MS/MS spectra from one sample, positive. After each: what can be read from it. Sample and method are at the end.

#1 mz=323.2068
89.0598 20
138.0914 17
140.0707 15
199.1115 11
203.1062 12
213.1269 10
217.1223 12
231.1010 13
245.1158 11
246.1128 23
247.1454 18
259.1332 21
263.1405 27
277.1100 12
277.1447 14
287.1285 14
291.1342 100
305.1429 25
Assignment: The ion is C15H31O7+. This ion alone may not settle the call. Much of the strong signal is not assigned to this ion. RT 4.9 min.

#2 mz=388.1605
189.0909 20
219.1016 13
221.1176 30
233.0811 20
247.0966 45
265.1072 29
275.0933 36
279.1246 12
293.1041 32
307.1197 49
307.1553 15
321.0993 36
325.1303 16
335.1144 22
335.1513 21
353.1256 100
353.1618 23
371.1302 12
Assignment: Ion formula probably C17H26NO9+. The call may need more than this one scan. RT 5.1 min.

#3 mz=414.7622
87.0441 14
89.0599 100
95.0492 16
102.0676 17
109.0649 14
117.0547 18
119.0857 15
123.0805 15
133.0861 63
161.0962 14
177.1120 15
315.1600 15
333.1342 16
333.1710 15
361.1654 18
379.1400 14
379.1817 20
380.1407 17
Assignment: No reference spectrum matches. No confident formula. By mass alone: 133.0861 C6H13O3+, 119.0857 C9H11+, 117.0547 C5H9O3+, 109.0649 C7H9O+, 95.0492 C6H7O+, 89.0599 C4H9O2+, 87.0441 C4H7O2+. RT 5.2 min.

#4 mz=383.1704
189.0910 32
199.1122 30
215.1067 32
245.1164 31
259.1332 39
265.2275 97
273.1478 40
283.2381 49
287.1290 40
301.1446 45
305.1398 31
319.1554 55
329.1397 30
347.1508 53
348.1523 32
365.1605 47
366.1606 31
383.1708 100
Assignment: Peaks explained: 365.1605 C19H25O7+, 301.1446 C18H21O4+. C19H27O8+; most likely C19H26O8 as [M+H]+. No structure assigned. (p = 0.88). RT 5.3 min.

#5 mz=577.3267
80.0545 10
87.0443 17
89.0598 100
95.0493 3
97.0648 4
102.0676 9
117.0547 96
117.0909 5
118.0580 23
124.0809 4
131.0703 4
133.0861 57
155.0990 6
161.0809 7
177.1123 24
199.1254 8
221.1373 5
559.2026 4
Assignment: Ion formula probably C24H50NO14+. What was isolated is the M+1 isotope of that ion. (p = 0.70). RT 5.8 min.

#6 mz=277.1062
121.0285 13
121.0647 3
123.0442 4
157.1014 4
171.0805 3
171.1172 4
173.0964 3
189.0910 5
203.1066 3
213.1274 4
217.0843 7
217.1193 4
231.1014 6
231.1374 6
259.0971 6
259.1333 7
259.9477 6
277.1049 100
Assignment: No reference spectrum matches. No confident formula. Precursor loses CH2O2 to 231.1014, C2H4O2 to 217.0843, C2H2O3 to 203.1066. By mass alone: 171.1172 C13H15+, 157.1014 C12H13+, 123.0442 C7H7O2+, 121.0647 C8H9O+. RT 5.9 min.

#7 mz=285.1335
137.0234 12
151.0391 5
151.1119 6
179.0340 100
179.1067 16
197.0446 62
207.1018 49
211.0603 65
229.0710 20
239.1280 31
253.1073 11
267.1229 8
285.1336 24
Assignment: Fragment formulas: 211.0603 C10H11O5+, 207.1018 C12H15O3+, 197.0446 C9H9O5+. C14H21O6+; most likely C14H20O6 as [M+H]+. No structure assigned. (p = 0.91). RT 5.9 min.

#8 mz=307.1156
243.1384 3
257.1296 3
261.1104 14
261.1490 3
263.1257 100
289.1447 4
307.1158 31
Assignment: Peaks explained: 263.1257 C13H20NaO4+, 261.1104 C13H18NaO4+. C14H20NaO6+; most likely C14H20O6 as [M+Na]+. No structure assigned. (p = 0.84). RT 5.9 min.

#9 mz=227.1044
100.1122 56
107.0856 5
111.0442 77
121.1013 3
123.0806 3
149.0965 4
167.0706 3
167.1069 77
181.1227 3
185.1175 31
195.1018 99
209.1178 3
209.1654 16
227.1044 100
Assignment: The ion is C13H16NaO2+. This ion alone may not settle the call. RT 6.0 min.

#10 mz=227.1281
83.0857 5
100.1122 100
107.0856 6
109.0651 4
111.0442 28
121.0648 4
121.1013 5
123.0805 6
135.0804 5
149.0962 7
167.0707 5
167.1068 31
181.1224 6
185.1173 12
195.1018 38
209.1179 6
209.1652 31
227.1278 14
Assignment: C12H19O4+; most likely C12H18O4 as [M+H]+. No structure assigned. RT 6.0 min.

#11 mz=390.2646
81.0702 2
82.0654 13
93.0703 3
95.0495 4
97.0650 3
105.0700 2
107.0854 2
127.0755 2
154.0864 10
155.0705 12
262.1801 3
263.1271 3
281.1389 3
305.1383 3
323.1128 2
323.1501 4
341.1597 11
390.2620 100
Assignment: Fragments: 155.0705 C8H11O3+, 154.0864 C8H12NO2+, 82.0654 C5H8N+. Ion formula probably C23H36NO4+. (p = 0.85). RT 6.2 min.

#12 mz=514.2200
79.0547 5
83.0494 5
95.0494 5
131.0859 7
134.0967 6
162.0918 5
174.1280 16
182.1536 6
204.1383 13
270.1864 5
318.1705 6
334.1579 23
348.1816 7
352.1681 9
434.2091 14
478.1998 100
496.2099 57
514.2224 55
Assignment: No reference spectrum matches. Formula candidates: C26H37KNO7+ 0.30. Precursor loses H2O to 496.2099, 2 H2O to 478.1998. By mass alone: 174.1280 C12H16N+, 134.0967 C9H12N+, 131.0859 C10H11+. RT 6.2 min.

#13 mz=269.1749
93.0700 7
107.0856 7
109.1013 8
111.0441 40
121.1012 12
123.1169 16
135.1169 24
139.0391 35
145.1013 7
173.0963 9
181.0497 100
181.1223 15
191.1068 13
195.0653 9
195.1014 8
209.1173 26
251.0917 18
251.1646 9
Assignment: C15H25O4+; most likely C15H24O4 as [M+H]+. No structure assigned. (p = 0.90). RT 6.6 min.

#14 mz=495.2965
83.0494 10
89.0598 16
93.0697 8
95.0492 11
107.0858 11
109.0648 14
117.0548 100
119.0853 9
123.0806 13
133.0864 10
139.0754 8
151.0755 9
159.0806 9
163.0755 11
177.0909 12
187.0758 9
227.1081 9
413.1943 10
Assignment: Ion formula probably C28H39N4O4+. The call may need more than this one scan. (p = 0.67). RT 6.7 min.
Structure candidates for C28H38N4O4 [M+H]+, most likely first: O=C1CC2NCCCNCCCCN(CCCN1)C(=O)CCc1ccc(O)c(c1)Oc1ccc2cc1 (in silico) (0.11); other (0.89)

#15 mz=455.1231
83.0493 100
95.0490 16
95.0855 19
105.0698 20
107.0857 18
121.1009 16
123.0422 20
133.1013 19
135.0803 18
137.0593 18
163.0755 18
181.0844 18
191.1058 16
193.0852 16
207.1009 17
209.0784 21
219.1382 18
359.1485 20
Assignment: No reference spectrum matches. Formula candidates: C18H23N4O8S+ 0.44. By mass alone: 135.0803 C9H11O+, 133.1013 C10H13+, 121.1009 C9H13+, 107.0857 C8H11+, 105.0698 C8H9+, 95.0855 C7H11+, 95.0490 C6H7O+, 83.0493 C5H7O+. RT 6.8 min.

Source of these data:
Source given for the study: environmental samples
Acquired on: Q Exactive
Preparation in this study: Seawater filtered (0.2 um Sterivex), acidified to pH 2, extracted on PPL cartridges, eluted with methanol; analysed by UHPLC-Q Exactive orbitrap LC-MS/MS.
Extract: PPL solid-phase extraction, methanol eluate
Setting: dark incubation experiment
Material: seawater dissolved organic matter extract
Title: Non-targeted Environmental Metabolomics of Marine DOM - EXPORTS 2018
